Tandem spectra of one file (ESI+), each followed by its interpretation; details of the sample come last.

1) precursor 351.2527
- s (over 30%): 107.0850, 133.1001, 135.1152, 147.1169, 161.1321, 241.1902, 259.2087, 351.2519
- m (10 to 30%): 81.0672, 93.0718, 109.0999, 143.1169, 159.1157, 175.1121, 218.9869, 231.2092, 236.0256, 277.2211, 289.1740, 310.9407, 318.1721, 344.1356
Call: Composition C21H35O4+; not identified further. Retention time: 370 s.

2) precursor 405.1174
- s (over 30%): 405.1185 [precursor]
- m (10 to 30%): 347.0749 [C17H15O8+], 357.0579 [C18H13O8+], 375.0714 [C18H15O9+]
- w (up to 10%): 189.0130, 214.0717, 249.0606 [C9H13O8+], 273.0716, 289.0314 [C14H9O7+], 317.0262 [C15H9O8+], 332.0520, 333.0463, 347.0109, 348.0714, 349.0867, 354.0728, 372.0799, 373.0836, 376.0778, 390.0957, 391.1376, 403.1316
Call: [M+H]+ of C20H20O9; a weak lead is 5,7-Dihydroxy-3,6,8,3',4'-pentamethoxyflavone, COc1ccc(-c2oc3c(OC)c(O)c(OC)c(O)c3c(=O)c2OC)cc1OC or something close to it. Estimated probability 0.51. Retention time: 359 s.
Ranked candidates for C20H20O9 [M+H]+: COc1ccc(-c2oc3c(OC)c(OC)c(O)c(O)c3c(=O)c2OC)cc1OC, p=16%; 5,7-Dihydroxy-3,6,8,3',4'-pentamethoxyflavone, COc1ccc(-c2oc3c(OC)c(O)c(OC)c(O)c3c(=O)c2OC)cc1OC, p=11%; 3,5-dihydroxy-6,7,8,3',4'-pentamethoxyflavone, COc1ccc(-c2oc3c(OC)c(OC)c(OC)c(O)c3c(=O)c2O)cc1OC, p=4%; something else, p=69%

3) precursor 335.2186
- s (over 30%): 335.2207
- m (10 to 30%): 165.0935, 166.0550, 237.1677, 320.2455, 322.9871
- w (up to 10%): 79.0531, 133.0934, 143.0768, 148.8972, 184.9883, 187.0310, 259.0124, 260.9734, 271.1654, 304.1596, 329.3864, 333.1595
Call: Best ion formula, uncertain: C18H32NaO4+. This scan alone may not settle the call. Retention time: 374 s.

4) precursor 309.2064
- s (over 30%): 291.1942 [C18H27O3+]
- m (10 to 30%): 223.1300 [C13H19O3+], 292.1979
- w (up to 10%): 81.0731, 97.1005 [C7H13+], 101.0946, 117.0780, 119.0490, 125.0991, 133.1026, 135.0720, 149.0064, 175.1134, 217.2000, 218.1252, 224.1334, 263.1930, 267.1245, 272.8826, 273.1909, 275.2054, 293.2090
Call: C18H29O4+; most likely C18H28O4 as [M+H]+. No structure assigned. Estimated probability 0.84. Retention time: 389 s.

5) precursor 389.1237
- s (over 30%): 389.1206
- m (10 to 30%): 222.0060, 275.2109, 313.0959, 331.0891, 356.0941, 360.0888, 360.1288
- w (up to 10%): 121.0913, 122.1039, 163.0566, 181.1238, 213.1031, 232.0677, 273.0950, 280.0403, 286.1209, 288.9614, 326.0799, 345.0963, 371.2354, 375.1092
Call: Composition C20H21O8+; not identified further. This scan alone may not settle the call. Retention time: 354 s.

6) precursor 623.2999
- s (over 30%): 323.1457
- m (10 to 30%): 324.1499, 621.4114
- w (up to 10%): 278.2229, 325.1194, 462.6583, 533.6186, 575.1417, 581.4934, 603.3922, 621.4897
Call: Best ion formula, uncertain: C30H48NaO12+. Estimated probability 0.52. Retention time: 355 s.

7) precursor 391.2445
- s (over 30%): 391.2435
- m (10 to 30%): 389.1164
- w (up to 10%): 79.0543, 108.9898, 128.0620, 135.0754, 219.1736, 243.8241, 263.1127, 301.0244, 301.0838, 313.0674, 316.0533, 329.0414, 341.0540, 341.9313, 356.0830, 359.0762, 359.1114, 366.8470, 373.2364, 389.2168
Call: Best ion formula, uncertain: C21H36NaO5+. Retention time: 377 s.

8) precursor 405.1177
- s (over 30%): 375.0723 [C18H15O9+], 405.1153 [precursor]
- m (10 to 30%): 376.0708
- w (up to 10%): 151.1120 [C10H15O+], 165.0528 [C9H9O3+], 230.0280, 273.0389 [C14H9O6+], 286.0395, 304.0414, 317.0306 [C15H9O8+], 329.0580, 332.0542, 333.0544, 334.0439, 347.0745 [C17H15O8+], 347.1293, 347.2195, 364.6836, 368.1953, 389.0818 [C19H17O9+], 390.0934, 403.1323
Call: C20H21O9+; most likely C20H20O9 as [M+H]+. No structure assigned. Estimated probability 0.82. Retention time: 360 s.
Ranked candidates for C20H20O9 [M+H]+: 5,3'-dihydroxy-3,6,7,8,4'-pentamethoxyflavone, COc1ccc(-c2oc3c(OC)c(OC)c(OC)c(O)c3c(=O)c2OC)cc1O, p=15%; 5,4'-Dihydroxy-3,6,7,8,3'-pentamethoxyflavone, COc1cc(-c2oc3c(OC)c(OC)c(OC)c(O)c3c(=O)c2OC)ccc1O, p=5%; something else, p=80%

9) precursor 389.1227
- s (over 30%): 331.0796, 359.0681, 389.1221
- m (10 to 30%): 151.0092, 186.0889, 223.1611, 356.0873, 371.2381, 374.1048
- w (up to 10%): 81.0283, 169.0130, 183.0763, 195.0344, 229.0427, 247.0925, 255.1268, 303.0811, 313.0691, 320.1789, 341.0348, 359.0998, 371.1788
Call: Best ion formula, uncertain: C20H21O8+. This scan alone may not settle the call. Retention time: 374 s.

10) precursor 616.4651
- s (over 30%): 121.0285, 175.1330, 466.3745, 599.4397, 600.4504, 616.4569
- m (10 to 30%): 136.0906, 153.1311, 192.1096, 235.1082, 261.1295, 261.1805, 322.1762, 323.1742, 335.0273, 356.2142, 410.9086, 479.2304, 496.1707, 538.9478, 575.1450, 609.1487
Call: Best ion formula, uncertain: C30H66NO11+. This scan alone may not settle the call. Retention time: 350 s.

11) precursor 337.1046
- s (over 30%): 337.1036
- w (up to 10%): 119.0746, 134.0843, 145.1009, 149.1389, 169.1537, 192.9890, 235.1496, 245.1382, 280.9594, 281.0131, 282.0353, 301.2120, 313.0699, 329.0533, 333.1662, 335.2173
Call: Best ion formula, uncertain: C18H18NaO5+. Another ion of the same compound would help confirm this. Retention time: 385 s.

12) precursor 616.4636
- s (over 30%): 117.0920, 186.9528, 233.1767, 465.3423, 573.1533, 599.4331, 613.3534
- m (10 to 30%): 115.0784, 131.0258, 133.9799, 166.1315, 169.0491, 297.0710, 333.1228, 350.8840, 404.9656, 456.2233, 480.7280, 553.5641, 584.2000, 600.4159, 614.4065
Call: Best ion formula, uncertain: C30H66NO11+. This scan alone may not settle the call. Much of the strong signal is not assigned to this ion. Retention time: 353 s.

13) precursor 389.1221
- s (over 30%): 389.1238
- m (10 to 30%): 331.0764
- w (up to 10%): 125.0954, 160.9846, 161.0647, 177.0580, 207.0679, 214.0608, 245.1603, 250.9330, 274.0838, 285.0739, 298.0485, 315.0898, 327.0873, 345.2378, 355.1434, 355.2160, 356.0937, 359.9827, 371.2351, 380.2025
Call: Best ion formula, uncertain: C20H21O8+. Retention time: 357 s.

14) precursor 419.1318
- s (over 30%): 389.0857 [C19H17O9+], 419.1316 [precursor]
- w (up to 10%): 91.0526 [C7H7+], 163.0753 [C10H11O2+], 165.0563, 192.1821, 221.0446 [C11H9O5+], 247.0706, 288.0325, 303.0369, 325.0778, 337.1467, 343.0826 [C18H15O7+], 346.0822, 359.0850, 362.0979, 372.0844, 375.0162, 390.0857, 399.2371, 404.1144, 409.3896
Call: C21H23O9+; most likely C21H22O9 as [M+H]+. No structure assigned. Estimated probability 0.82. Retention time: 380 s.

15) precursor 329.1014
- s (over 30%): 329.1029 [precursor]
- m (10 to 30%): 268.0740, 296.0655
- w (up to 10%): 133.0747, 135.0414, 136.0159, 139.0005, 141.0702 [C11H9+], 152.0111, 161.0164, 174.9932, 181.0819, 213.0538 [C13H9O3+], 240.0767, 277.9372, 286.0763, 297.0666, 299.0495, 313.0628, 314.0751, 315.0884, 325.0409
Call: C18H17O6+; most likely C18H16O6 as [M+H]+. No structure assigned. Estimated probability 0.83. Retention time: 368 s.
Ranked candidates for C18H16O6 [M+H]+: 2-(3-hydroxy-4-methoxyphenyl)-7,8-dimethoxychromen-4-one, COc1ccc(-c2cc(=O)c3ccc(OC)c(OC)c3o2)cc1O, p=14%; 3'-Hydroxy-5,7,4'-trimethoxy-4-phenylcoumarin, COc1cc(OC)c2c(-c3ccc(OC)c(O)c3)cc(=O)oc2c1, p=5%; 3-(3,4-dimethoxyphenyl)-6-hydroxy-7-methoxychromen-4-one, COc1cc2occ(-c3ccc(OC)c(OC)c3)c(=O)c2cc1O, p=4%; something else, p=77%

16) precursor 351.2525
- s (over 30%): 135.1178 [C10H15+], 241.1927 [C18H25+], 259.2040 [C18H27O+], 277.2106, 351.2495 [precursor]
- m (10 to 30%): 93.0701 [C7H9+], 101.0590 [C5H9O2+], 101.0979, 105.0684 [C8H9+], 119.0864 [C9H11+], 128.0490, 133.0998 [C10H13+], 145.1019 [C11H13+], 147.1187, 161.1329 [C12H17+], 175.1495, 190.0920, 231.2083 [C17H27+], 254.0028, 333.2482, 349.1788, 349.2026
Call: Best ion formula, uncertain: C21H35O4+. Estimated probability 0.82. Retention time: 371 s.

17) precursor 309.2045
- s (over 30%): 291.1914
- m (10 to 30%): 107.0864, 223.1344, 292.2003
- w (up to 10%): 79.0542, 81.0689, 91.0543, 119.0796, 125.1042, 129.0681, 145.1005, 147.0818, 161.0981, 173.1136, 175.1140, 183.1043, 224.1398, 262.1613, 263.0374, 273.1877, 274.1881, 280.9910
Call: Best ion formula, uncertain: C18H29O4+. This scan alone may not settle the call. Retention time: 387 s.

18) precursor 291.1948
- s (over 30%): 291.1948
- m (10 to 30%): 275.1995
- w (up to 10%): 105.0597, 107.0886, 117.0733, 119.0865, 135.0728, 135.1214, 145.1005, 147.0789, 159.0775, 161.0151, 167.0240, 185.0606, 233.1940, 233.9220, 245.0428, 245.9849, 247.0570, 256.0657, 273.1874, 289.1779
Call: Best ion formula, uncertain: C18H27O3+. Retention time: 390 s.

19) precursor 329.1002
- s (over 30%): 329.1005 [precursor]
- m (10 to 30%): 268.0724, 296.0647, 314.0816
- w (up to 10%): 125.0632, 132.0495, 134.0672, 135.0614, 136.0161, 182.0704, 190.0814, 197.0557, 211.0754 [C14H11O2+], 212.0115, 238.0740, 240.0742, 269.0776, 295.2215, 313.0009, 313.0775, 313.1596, 315.0838
Call: C18H17O6+; most likely C18H16O6 as [M+H]+. No structure assigned. Estimated probability 0.82. Retention time: 366 s.

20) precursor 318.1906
- s (over 30%): 107.0856 [C8H11+], 135.0806 [C9H11O+], 163.0747 [C10H11O2+], 181.1221 [C11H17O2+], 209.1171 [C12H17O3+], 241.1428 [C13H21O4+], 269.1343
- m (10 to 30%): 167.1068 [C10H15O2+], 182.1228, 195.0980, 270.1413
- w (up to 10%): 83.0851 [C6H11+], 109.1023 [C8H13+], 117.0614, 139.0393 [C7H7O3+], 172.0833, 175.1271, 177.0923, 199.9855, 227.1320, 232.9322, 242.1270
Call: C15H28NO6+; most likely C15H24O6 as [M+NH4]+. No structure assigned. Estimated probability 0.93. Retention time: 350 s.

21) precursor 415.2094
- s (over 30%): 119.0839 [C9H11+]
- m (10 to 30%): 119.0605, 217.0741, 339.1849, 351.2851, 413.2590
- w (up to 10%): 110.0805, 120.0886, 135.0225, 135.0782, 137.0563, 153.0837, 183.1049, 271.0403, 287.0488, 295.2027 [C21H27O+], 302.0492, 343.1700 [C24H23O2+], 361.0869, 369.1640, 389.0922
Call: C24H31O6+; most likely C24H30O6 as [M+H]+. No structure assigned. This scan alone may not settle the call. Estimated probability 0.74. Retention time: 377 s.

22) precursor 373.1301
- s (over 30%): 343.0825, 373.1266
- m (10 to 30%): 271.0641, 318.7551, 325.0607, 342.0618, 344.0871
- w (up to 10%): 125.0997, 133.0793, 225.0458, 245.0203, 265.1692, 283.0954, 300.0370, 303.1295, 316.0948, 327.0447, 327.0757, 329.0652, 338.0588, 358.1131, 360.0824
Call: Best ion formula, uncertain: C20H21O7+. This scan alone may not settle the call. Retention time: 350 s.

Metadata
Organism: Citrus sinensis
Acquired on: maXis 4G
Material: leaf
Extract: ethanol (100%)
Title: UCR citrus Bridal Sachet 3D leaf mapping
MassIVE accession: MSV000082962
